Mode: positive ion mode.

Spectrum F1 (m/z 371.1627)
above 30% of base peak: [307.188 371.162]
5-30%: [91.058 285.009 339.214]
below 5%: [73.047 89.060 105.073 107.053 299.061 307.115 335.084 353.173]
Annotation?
Tentative composition C20H28KO4+. This scan alone may not settle the call. Retention 1075 s.

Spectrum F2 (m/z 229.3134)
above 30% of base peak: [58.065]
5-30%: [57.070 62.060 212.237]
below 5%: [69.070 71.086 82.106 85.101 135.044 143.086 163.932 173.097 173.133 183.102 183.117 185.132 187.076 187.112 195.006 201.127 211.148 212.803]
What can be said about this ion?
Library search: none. No confident formula. Retention 1056 s.

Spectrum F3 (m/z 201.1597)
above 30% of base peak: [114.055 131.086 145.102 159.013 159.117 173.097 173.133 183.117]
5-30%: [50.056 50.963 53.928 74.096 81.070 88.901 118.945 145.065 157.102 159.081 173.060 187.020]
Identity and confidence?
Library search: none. No confident formula. Small ions: 114.055 C5H8NO2+, 81.070 C6H9+, 74.096 C4H12N+. Retention 991 s.

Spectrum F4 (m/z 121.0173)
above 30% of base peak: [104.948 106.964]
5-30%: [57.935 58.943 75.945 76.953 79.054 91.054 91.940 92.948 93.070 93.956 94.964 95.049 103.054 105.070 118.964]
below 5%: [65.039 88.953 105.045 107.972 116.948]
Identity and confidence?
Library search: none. No confident formula. Retention 1032 s.

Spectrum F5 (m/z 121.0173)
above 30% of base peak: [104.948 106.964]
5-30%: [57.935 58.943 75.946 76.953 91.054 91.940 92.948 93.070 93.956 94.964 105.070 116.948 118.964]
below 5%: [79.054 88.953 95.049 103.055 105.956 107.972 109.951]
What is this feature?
Reads as inorganic or metal-containing ion. Retention 1077 s.

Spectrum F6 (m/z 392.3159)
above 30% of base peak: [357.279 [C24H37O2+] 374.306 [C24H40NO2+]]
5-30%: [81.070 [C6H9+] 95.086 [C7H11+] 107.086 [C8H11+] 109.101 [C8H13+] 121.102 [C9H13+] 133.101 [C10H13+] 135.117 [C10H15+] 147.117 [C11H15+] 149.133 [C11H17+] 161.133 [C12H17+] 163.148 [C12H19+] 175.148 [C13H19+] 195.139 [C12H19O2+] 215.180 [C16H23+] 221.154 [C14H21O2+] 247.170 [C16H23O2+] 261.185 [C17H25O2+] 275.201 [C18H27O2+] 321.258 [C24H33+] 339.269 [C24H35O+]]
What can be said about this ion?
Tentatively CC(CCC(=O)O)C1CCC2C3C(O)CC4CC(N)CCC4(C)C3CCC12C or a related isomer (C24H41NO3, [M+H]+). Retention 1039 s.
Chance of each structure for C24H41NO3 [M+H]+: CC(CCC(=O)O)C1CCC2C3C(O)CC4CC(N)CCC4(C)C3CCC12C (0.11); CC(CCC(=O)O)C1CCC2C3CCC4CC(N)CCC4(C)C3CC(O)C12C (0.08); other (0.81)

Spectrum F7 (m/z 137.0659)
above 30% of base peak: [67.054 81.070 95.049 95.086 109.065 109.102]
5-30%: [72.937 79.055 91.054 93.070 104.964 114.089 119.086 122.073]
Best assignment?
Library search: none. No confident formula. Retention 955 s.

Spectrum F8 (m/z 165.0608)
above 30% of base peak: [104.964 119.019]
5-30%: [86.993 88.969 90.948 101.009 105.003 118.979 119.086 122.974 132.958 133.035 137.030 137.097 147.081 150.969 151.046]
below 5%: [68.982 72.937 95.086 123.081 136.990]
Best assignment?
Reads as magnesium adduct ion (MgC4H13O5+). Retention 1009 s.

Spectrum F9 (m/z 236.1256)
above 30% of base peak: [137.021 [C5H6NaO3+] 236.126 [precursor]]
5-30%: [104.071 [C4H10NO2+]]
below 5%: [54.082 56.050 [C3H6N+] 56.977 59.075 85.944 113.066 135.084 171.120 200.767 204.970 218.118]
Annotation?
Tentative composition C11H19NNaO3+. Retention 869 s.
Chance of each structure for C11H19NO3 [M+Na]+: C7-HSL, CCCCCCC(=O)NC1CCOC1=O (0.36); other (0.64)

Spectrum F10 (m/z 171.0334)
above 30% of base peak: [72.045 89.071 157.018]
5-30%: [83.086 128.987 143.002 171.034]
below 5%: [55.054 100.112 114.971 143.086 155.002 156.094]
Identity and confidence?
Reads as calcium adduct ion (CaC7H10NNa+). This scan alone may not settle the call. Retention 913 s.

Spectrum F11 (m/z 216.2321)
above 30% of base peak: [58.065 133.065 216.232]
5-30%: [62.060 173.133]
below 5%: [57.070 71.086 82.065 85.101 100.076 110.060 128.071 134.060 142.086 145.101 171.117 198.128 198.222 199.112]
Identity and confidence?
Ion formula C13H30NO+; adduct and structure open. Retention 1026 s.

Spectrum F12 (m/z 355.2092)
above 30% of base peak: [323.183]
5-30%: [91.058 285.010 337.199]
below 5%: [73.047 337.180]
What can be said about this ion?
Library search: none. Candidate ion formulas, none certain: C15H35N2O3S2+ (66% of fragment height). Losses from the precursor: H2O to 337.199, CH4O to 323.183. Retention 1068 s.

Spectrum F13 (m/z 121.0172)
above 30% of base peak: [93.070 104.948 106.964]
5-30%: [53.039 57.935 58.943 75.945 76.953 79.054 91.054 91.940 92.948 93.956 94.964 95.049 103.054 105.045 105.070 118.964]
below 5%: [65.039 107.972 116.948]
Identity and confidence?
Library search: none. No confident formula. Retention 919 s.

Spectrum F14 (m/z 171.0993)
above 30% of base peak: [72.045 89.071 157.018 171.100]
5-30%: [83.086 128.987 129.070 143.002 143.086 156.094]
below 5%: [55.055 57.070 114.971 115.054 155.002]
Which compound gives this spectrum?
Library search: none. No confident formula. Retention 1045 s.

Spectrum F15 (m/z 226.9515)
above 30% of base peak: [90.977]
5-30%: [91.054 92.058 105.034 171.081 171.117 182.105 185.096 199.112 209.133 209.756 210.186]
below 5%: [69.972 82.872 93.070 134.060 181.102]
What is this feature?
Reads as salt cluster ion (C3HO4F3Na3+). This scan alone may not settle the call. Retention 1037 s.

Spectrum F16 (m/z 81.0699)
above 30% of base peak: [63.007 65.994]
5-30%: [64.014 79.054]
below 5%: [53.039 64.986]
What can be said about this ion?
Ion formula C6H9+; adduct and structure open. May be an in-source fragment. Retention 890 s.

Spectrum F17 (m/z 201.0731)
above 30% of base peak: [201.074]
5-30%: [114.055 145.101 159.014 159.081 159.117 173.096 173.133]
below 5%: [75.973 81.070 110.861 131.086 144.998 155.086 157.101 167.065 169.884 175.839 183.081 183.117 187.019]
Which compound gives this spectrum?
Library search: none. No confident formula. Small ions: 155.086 C12H11+. Retention 947 s.

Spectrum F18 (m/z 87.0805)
above 30% of base peak: [55.055 [C4H7+] 69.070 [C5H9+]]
5-30%: [53.002 54.992 55.022 59.049 [C3H7O+] 59.069 60.904 65.997 70.037 72.063 77.974]
Which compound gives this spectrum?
C5H11O+; most likely C5H10O as [M+H]+. No structure assigned. Class: Organooxygen compounds. This scan alone may not settle the call. Retention 928 s.
Chance of each structure for C5H10O [M+H]+: Pentanal, CCCCC=O (0.33); Isovaleraldehyde, CC(C)CC=O (0.07); 2-methylbutanal, CCC(C)C=O (0.06); 2-methyl-3-buten-2-ol, C=CC(C)(C)O (0.04); other (0.50)

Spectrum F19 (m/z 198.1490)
above 30% of base peak: [83.086 [C6H11+] 85.065 [C5H9O+] 126.091 [C7H12NO+] 135.117 [C10H15+] 140.073 198.149 [precursor]]
5-30%: [73.083 75.896 81.070 [C6H9+] 93.947 97.101 [C7H13+] 102.879 107.086 [C8H11+] 136.022 145.102 [C11H13+] 170.096 180.111]
What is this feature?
Tentative composition C11H20NO2+. Retention 875 s.

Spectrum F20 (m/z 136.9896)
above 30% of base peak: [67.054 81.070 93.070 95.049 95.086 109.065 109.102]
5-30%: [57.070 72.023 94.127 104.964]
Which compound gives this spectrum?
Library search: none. No confident formula. Losses from the precursor: CH4O to 104.964. Retention 1025 s.

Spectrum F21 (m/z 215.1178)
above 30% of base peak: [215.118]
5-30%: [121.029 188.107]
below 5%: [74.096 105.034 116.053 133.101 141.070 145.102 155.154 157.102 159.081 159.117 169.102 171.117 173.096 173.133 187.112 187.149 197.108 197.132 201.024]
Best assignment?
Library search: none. No confident formula. Losses from the precursor: H2O to 197.108, HCN to 188.107. Small ions: 171.117 C13H15+, 169.102 C13H13+, 159.117 C12H15+, 157.102 C12H13+, 145.102 C11H13+, 141.070 C11H9+, 133.101 C10H13+, 74.096 C4H12N+. Retention 859 s.

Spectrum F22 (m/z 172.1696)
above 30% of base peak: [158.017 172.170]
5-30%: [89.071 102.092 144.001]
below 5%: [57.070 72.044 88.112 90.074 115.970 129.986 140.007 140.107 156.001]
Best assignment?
Tentative composition C10H22NO+. Retention 1011 s.

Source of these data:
MS platform: Q Exactive HF
Study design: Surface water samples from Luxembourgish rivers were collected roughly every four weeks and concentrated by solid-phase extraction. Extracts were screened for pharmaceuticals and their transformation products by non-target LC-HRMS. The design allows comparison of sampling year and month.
Material: river surface water
Extract: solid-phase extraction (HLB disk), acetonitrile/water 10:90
Setting: river, Luxembourg monitoring
Method: LC-HRMS Q Exactive HF, positive mode
Dataset: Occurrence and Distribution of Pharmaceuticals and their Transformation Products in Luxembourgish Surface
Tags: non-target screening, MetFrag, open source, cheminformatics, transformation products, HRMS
